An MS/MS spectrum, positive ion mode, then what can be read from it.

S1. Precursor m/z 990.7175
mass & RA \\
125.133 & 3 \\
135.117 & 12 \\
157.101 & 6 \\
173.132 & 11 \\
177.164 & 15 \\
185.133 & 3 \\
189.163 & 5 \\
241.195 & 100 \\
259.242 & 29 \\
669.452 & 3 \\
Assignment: Small ions: 173.132 C13H17+, 157.101 C12H13+, 135.117 C10H15+. Eluted at 695 s.

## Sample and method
Source given for the study: environmental samples
Instrument: Q Exactive
Study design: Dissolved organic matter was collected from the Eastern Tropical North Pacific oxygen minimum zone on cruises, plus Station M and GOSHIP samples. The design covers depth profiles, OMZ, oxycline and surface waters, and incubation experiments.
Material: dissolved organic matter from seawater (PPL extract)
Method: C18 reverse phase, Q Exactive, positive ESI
Extract: solid phase extraction (PPL), methanol
Project: Lab ETNP 2017 and 2018
